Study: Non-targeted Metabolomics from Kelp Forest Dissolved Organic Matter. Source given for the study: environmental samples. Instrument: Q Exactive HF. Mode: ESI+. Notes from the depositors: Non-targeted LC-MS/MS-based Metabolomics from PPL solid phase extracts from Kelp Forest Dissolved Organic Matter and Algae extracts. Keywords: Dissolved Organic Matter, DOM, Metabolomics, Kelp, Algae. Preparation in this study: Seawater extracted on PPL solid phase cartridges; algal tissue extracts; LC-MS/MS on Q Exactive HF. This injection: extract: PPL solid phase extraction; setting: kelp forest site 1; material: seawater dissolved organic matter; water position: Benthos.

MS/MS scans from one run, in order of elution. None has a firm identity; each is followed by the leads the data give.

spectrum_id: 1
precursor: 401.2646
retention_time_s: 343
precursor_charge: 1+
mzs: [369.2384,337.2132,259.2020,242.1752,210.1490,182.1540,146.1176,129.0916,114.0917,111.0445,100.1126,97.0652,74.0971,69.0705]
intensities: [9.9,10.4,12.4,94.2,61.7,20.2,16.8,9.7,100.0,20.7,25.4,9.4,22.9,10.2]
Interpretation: Tentatively COC(=O)CCCCCNC(=O)CCCCC(=O)NCCCCCC(=O)OC or a related isomer (C20H36N2O6, [M+H]+).
Peak formulas, by exact mass: m/z 69.0705 C5H9+ | m/z 74.0971 C4H12N+ | m/z 97.0652 C6H9O+ | m/z 100.1126 C6H14N+ | m/z 111.0445 C6H7O2+ | m/z 114.0917 C6H12NO+ | m/z 129.0916 C7H13O2+ | m/z 146.1176 C7H16NO2+ | m/z 182.1540 C11H20NO+ | m/z 210.1490 C12H20NO2+ | m/z 242.1752 C13H24NO3+ | m/z 259.2020 C13H27N2O3+ | m/z 337.2132 C18H29N2O4+ | m/z 369.2384 C19H33N2O5+

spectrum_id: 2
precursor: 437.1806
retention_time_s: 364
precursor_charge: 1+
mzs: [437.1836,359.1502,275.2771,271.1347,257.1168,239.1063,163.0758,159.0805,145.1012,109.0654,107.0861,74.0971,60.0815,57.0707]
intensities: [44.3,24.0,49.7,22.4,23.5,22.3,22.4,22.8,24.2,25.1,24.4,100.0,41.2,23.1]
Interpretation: Tentative composition C22H29O9+.
Peak formulas, by exact mass: m/z 57.0707 C4H9+ | m/z 107.0861 C8H11+ | m/z 109.0654 C7H9O+ | m/z 145.1012 C11H13+ | m/z 159.0805 C11H11O+ | m/z 163.0758 C10H11O2+ | m/z 239.1063 C16H15O2+ | m/z 359.1502 C20H23O6+ | m/z 437.1836 C22H29O9+ precursor

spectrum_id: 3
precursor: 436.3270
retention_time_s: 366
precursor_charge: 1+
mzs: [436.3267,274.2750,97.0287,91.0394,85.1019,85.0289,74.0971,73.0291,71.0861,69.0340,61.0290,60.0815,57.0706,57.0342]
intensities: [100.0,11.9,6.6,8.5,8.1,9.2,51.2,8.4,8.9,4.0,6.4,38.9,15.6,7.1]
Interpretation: Tentative composition C22H46NO7+.
Peak formulas, by exact mass: m/z 57.0342 C3H5O+ | m/z 57.0706 C4H9+ | m/z 60.0815 C3H10N+ | m/z 61.0290 C2H5O2+ | m/z 69.0340 C4H5O+ | m/z 71.0861 C5H11+ | m/z 73.0291 C3H5O2+ | m/z 74.0971 C4H12N+ | m/z 85.0289 C4H5O2+ | m/z 85.1019 C6H13+ | m/z 91.0394 C3H7O3+ | m/z 97.0287 C5H5O2+ | m/z 274.2750 C16H36NO2+ | m/z 436.3267 C22H46NO7+ precursor

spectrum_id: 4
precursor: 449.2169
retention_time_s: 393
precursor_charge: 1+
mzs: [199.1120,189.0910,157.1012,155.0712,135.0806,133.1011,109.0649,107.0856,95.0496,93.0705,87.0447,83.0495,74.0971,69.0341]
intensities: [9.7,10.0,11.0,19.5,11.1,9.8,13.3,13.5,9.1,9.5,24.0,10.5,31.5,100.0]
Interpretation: C24H33O8+; most likely C24H32O8 as [M+H]+. No structure assigned.
Peak formulas, by exact mass: m/z 69.0341 C4H5O+ | m/z 83.0495 C5H7O+ | m/z 87.0447 C4H7O2+ | m/z 93.0705 C7H9+ | m/z 95.0496 C6H7O+ | m/z 107.0856 C8H11+ | m/z 109.0649 C7H9O+ | m/z 133.1011 C10H13+ | m/z 135.0806 C9H11O+ | m/z 155.0712 C8H11O3+ | m/z 157.1012 C12H13+ | m/z 189.0910 C12H13O2+ | m/z 199.1120 C14H15O+

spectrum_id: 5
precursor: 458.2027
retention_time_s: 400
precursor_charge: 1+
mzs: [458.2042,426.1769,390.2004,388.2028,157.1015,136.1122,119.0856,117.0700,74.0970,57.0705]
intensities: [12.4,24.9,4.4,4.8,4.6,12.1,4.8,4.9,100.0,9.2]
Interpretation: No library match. Tentative formulas, best first: C21H32NO10+ (score 0.52, explains 77%). If C21H32NO10+: main product ions: 426.1769 C20H28NO9+, 157.1015 C12H13+, 119.0856 C9H11+, 117.0700 C9H9+, 57.0705 C4H9+. Mass differences fit CH4O to 426.1769.

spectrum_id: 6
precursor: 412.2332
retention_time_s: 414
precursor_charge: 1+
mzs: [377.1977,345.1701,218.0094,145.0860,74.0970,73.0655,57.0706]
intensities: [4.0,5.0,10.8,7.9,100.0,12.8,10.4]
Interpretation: Tentative composition C21H34NO7+.
Peak formulas, by exact mass: m/z 57.0706 C4H9+ | m/z 73.0655 C4H9O+ | m/z 74.0970 C4H12N+ | m/z 145.0860 C7H13O3+ | m/z 345.1701 C20H25O5+ | m/z 377.1977 C21H29O6+

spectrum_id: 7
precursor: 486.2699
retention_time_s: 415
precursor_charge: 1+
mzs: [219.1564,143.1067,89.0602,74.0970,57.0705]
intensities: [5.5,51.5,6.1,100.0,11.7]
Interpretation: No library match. No formula scored well. By mass alone: 143.1067 C8H15O2+, 89.0602 C4H9O2+, 74.0970 C4H12N+.

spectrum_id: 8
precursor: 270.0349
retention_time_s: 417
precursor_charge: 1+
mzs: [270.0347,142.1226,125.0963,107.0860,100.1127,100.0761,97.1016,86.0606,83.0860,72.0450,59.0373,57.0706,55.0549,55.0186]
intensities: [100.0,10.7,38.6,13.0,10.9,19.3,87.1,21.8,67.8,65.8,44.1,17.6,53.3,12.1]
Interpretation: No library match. No formula scored well. By mass alone: 72.0450 C3H6NO+.

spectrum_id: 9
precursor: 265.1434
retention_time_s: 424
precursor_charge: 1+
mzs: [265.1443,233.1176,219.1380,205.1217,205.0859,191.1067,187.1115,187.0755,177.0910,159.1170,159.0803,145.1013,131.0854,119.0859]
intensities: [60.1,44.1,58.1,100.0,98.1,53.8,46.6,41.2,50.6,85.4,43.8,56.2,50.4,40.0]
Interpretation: Ion formula C15H21O4+; adduct and structure open.
Peak formulas, by exact mass: m/z 119.0859 C9H11+ | m/z 131.0854 C10H11+ | m/z 145.1013 C11H13+ | m/z 159.0803 C11H11O+ | m/z 159.1170 C12H15+ | m/z 177.0910 C11H13O2+ | m/z 187.0755 C12H11O2+ | m/z 187.1115 C13H15O+ | m/z 191.1067 C12H15O2+ | m/z 205.0859 C12H13O3+ | m/z 219.1380 C14H19O2+ | m/z 233.1176 C14H17O3+ | m/z 265.1443 C15H21O4+ precursor

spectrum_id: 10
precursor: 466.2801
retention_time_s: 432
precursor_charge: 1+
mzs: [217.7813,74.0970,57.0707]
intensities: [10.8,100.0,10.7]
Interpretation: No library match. Tentative formulas, best first: C25H40NO7+ (score 0.77, explains 69%). By mass alone: 74.0970 C4H12N+.

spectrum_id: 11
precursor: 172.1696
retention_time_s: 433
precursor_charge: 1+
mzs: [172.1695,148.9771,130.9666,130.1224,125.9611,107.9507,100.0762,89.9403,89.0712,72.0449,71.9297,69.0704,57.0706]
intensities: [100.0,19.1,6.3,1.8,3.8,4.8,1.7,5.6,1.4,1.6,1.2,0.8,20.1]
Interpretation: Tentative composition C10H22NO+.

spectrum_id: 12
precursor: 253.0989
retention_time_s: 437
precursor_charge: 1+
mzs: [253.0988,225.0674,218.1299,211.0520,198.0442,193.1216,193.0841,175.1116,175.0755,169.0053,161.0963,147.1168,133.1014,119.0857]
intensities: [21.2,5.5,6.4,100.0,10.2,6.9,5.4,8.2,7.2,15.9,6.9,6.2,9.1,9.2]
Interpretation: Likely metal adduct ion.

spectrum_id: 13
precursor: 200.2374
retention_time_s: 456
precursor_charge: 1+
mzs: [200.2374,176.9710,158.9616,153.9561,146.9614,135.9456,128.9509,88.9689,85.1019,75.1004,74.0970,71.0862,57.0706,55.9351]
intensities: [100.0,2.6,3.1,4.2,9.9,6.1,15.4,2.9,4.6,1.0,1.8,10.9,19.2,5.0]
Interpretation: Ion formula C13H30N+; adduct and structure open.

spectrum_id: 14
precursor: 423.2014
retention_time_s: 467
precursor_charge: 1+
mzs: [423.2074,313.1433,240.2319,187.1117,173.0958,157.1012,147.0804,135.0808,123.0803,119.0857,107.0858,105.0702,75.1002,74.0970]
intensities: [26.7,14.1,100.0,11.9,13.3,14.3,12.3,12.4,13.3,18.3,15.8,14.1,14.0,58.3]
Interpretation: Tentative composition C22H31O8+.
Peak formulas, by exact mass: m/z 105.0702 C8H9+ | m/z 107.0858 C8H11+ | m/z 119.0857 C9H11+ | m/z 123.0803 C8H11O+ | m/z 135.0808 C9H11O+ | m/z 147.0804 C10H11O+ | m/z 157.1012 C12H13+ | m/z 173.0958 C12H13O+ | m/z 187.1117 C13H15O+ | m/z 313.1433 C19H21O4+ | m/z 423.2074 C22H31O8+ precursor

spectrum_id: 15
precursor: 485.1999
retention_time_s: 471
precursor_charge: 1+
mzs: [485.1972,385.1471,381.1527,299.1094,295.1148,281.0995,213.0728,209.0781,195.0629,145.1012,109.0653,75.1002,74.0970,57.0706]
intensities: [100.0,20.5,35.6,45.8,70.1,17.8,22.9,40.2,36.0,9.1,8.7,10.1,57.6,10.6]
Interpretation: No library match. No formula scored well. By mass alone: 145.1012 C11H13+, 109.0653 C7H9O+, 74.0970 C4H12N+.

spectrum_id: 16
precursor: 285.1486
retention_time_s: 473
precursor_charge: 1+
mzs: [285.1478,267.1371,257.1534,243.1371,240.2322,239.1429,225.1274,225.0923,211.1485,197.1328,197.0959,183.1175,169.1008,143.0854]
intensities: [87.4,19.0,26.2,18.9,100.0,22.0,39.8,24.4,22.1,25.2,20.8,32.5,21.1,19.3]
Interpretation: Ion formula C18H21O3+; adduct and structure open.
Peak formulas, by exact mass: m/z 143.0854 C11H11+ | m/z 169.1008 C13H13+ | m/z 183.1175 C14H15+ | m/z 197.0959 C14H13O+ | m/z 197.1328 C15H17+ | m/z 211.1485 C16H19+ | m/z 225.0923 C15H13O2+ | m/z 225.1274 C16H17O+ | m/z 239.1429 C17H19O+ | m/z 257.1534 C17H21O2+ | m/z 285.1478 C18H21O3+ precursor

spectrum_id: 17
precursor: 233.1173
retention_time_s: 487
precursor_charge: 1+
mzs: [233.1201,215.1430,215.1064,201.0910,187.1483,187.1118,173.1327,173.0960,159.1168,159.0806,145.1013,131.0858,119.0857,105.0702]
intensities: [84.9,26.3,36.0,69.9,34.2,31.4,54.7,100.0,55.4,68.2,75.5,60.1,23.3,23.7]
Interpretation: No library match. No formula scored well. Mass differences fit H2O to 215.1064, CH4O to 201.0910, C2H4O2 to 173.0960, C2H2O3 to 159.1168. By mass alone: 173.1327 C13H17+, 159.1168 C12H15+, 145.1013 C11H13+, 131.0858 C10H11+, 119.0857 C9H11+, 105.0702 C8H9+.

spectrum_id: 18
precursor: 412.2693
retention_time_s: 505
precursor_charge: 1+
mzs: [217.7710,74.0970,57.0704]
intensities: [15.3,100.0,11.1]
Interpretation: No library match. Tentative formulas, best first: C22H38NO6+ (score 0.73, explains 59%). If C22H38NO6+: fragments: 74.0970 C4H12N+, 57.0704 C4H9+.

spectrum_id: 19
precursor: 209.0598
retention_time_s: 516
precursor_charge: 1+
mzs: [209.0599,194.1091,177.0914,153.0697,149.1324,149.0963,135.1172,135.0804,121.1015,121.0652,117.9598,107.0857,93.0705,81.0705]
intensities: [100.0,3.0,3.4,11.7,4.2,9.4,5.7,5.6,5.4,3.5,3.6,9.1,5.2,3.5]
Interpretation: Tentative composition C14H9O2+.

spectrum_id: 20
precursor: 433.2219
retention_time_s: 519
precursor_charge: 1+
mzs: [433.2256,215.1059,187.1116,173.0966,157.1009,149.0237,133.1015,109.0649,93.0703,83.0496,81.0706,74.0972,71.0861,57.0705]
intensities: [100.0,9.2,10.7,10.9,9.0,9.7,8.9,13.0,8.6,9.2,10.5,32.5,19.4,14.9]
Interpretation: Tentative composition C24H33O7+.
Peak formulas, by exact mass: m/z 57.0705 C4H9+ | m/z 71.0861 C5H11+ | m/z 81.0706 C6H9+ | m/z 83.0496 C5H7O+ | m/z 93.0703 C7H9+ | m/z 109.0649 C7H9O+ | m/z 133.1015 C10H13+ | m/z 149.0237 C8H5O3+ | m/z 157.1009 C12H13+ | m/z 173.0966 C12H13O+ | m/z 187.1116 C13H15O+ | m/z 433.2256 C24H33O7+ precursor

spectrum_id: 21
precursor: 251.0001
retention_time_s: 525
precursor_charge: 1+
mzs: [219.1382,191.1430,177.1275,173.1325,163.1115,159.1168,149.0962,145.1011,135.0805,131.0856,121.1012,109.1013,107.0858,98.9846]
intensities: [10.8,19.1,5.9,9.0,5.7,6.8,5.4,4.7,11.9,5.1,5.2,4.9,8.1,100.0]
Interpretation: C6H14Cl2O4P+; most likely C6H13Cl2O4P as [M+H]+. No structure assigned.

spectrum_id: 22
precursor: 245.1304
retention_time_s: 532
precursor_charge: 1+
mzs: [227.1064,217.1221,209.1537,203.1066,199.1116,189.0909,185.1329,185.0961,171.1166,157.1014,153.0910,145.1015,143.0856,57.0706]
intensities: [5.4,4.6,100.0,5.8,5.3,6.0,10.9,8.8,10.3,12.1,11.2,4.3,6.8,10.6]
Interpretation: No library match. No formula scored well. Mass differences fit HCl to 209.1537. By mass alone: 157.1014 C12H13+, 143.0856 C11H11+.

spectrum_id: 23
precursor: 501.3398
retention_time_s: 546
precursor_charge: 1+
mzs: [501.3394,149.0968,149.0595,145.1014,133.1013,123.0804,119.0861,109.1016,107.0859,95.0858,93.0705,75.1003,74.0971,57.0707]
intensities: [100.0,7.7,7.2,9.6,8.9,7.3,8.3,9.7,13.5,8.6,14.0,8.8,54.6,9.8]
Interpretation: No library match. No formula scored well. By mass alone: 149.0968 C10H13O+, 145.1014 C11H13+, 133.1013 C10H13+, 123.0804 C8H11O+, 119.0861 C9H11+, 109.1016 C8H13+, 107.0859 C8H11+, 95.0858 C7H11+, 93.0705 C7H9+, 74.0971 C4H12N+.

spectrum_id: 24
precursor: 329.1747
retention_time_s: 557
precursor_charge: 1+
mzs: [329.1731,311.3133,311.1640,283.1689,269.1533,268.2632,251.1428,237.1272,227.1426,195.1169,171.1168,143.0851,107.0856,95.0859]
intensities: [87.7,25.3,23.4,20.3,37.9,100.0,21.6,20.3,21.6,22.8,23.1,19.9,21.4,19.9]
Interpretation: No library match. No formula scored well. Mass differences fit H2O to 311.1640, CH2O2 to 283.1689, C2H4O2 to 269.1533. By mass alone: 171.1168 C13H15+, 107.0856 C8H11+, 95.0859 C7H11+.

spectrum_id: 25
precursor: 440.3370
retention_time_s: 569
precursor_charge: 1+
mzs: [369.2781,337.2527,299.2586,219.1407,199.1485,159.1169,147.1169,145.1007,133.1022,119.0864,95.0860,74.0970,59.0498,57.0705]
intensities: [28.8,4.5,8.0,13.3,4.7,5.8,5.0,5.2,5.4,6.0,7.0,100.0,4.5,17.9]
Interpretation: Tentative composition C25H46NO5+.
Peak formulas, by exact mass: m/z 57.0705 C4H9+ | m/z 59.0498 C3H7O+ | m/z 95.0860 C7H11+ | m/z 119.0864 C9H11+ | m/z 133.1022 C10H13+ | m/z 145.1007 C11H13+ | m/z 147.1169 C11H15+ | m/z 159.1169 C12H15+ | m/z 199.1485 C15H19+ | m/z 299.2586 C18H35O3+ | m/z 337.2527 C24H33O+

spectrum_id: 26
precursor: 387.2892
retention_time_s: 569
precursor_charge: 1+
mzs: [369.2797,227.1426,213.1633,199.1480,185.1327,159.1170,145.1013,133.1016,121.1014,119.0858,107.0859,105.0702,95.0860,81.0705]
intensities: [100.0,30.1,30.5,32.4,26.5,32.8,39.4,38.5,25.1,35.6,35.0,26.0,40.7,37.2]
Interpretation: Likely Cholic Acid, Methyl Ester, COC(=O)CCC(C)C1CCC2C3C(O)CC4CC(O)CCC4(C)C3CC(O)C12C or a close isomer (C25H42O5, [M+H-2H2O]+).
Candidates for C25H42O5 [M+H-2H2O]+, with the chance of each: Cholic Acid, Methyl Ester, COC(=O)CCC(C)C1CCC2C3C(O)CC4CC(O)CCC4(C)C3CC(O)C12C (27%) | CC(CC(C)C1CCC2C3C(O)CC4CC(O)CCC4(C)C3CC(O)C12C)C(=O)O (3%) | COC(=O)CCC(C)C1CC(O)C2C3C(O)CC4CC(O)CCC4(C)C3CCC12C (3%) | none of these (67%)
Peak formulas, by exact mass: m/z 81.0705 C6H9+ | m/z 95.0860 C7H11+ | m/z 105.0702 C8H9+ | m/z 107.0859 C8H11+ | m/z 119.0858 C9H11+ | m/z 121.1014 C9H13+ | m/z 133.1016 C10H13+ | m/z 145.1013 C11H13+ | m/z 159.1170 C12H15+ | m/z 185.1327 C14H17+ | m/z 199.1480 C15H19+ | m/z 227.1426 C16H19O+ | m/z 369.2797 C25H37O2+

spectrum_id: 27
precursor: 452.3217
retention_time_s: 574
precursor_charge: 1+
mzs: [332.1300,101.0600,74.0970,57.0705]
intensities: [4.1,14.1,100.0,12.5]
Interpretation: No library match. Tentative formulas, best first: C22H46NO8+ (score 0.84, explains 63%). If C22H46NO8+: assigned ions: 101.0600 C5H9O2+, 57.0705 C4H9+.

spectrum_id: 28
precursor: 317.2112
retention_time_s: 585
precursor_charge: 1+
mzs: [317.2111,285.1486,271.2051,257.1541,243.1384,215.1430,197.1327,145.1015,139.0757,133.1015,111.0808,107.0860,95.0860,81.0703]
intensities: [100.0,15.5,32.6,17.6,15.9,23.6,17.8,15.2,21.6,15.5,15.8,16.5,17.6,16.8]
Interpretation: Ion formula C20H29O3+; adduct and structure open.
Candidates, with the chance of each: C=CC1(C)CC2CCC3C(C)(C(=O)O)CCCC3(C)C2=CC1=O as [M+H]+ (6%) | CC(C)C1(O)C=C2C(=O)CC3C(C)(C(=O)O)CCCC3(C)C2CC1 as [M+H-H2O]+ (5%) | CC(C)c1ccc2c(c1)C(O)CC1C(C)(C(=O)O)CCCC21C as [M+H]+ (4%) | C=CC1(C)CCC2=C(CCC3C(C)(C(=O)O)CCCC23C)C1=O as [M+H]+ (4%) | C=C1C(=O)C23CCC4C(C)(C(=O)O)CCCC4(C)C2CCC1C3 as [M+H]+ (4%) | none of these (77%)
Peak formulas, by exact mass: m/z 81.0703 C6H9+ | m/z 95.0860 C7H11+ | m/z 107.0860 C8H11+ | m/z 111.0808 C7H11O+ | m/z 133.1015 C10H13+ | m/z 139.0757 C8H11O2+ | m/z 145.1015 C11H13+ | m/z 197.1327 C15H17+ | m/z 215.1430 C15H19O+ | m/z 243.1384 C16H19O2+ | m/z 257.1541 C17H21O2+ | m/z 317.2111 C20H29O3+ precursor

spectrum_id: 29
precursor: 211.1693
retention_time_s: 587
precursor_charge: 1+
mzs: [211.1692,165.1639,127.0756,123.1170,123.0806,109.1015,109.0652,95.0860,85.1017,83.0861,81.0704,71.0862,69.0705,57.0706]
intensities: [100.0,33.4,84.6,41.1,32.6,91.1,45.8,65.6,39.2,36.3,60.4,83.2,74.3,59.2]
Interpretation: C13H23O2+; most likely C13H22O2 as [M+H]+. No structure assigned.
Peak formulas, by exact mass: m/z 57.0706 C4H9+ | m/z 69.0705 C5H9+ | m/z 71.0862 C5H11+ | m/z 81.0704 C6H9+ | m/z 83.0861 C6H11+ | m/z 85.1017 C6H13+ | m/z 95.0860 C7H11+ | m/z 109.0652 C7H9O+ | m/z 109.1015 C8H13+ | m/z 123.0806 C8H11O+ | m/z 123.1170 C9H15+ | m/z 127.0756 C7H11O2+ | m/z 165.1639 C12H21+ | m/z 211.1692 C13H23O2+ precursor
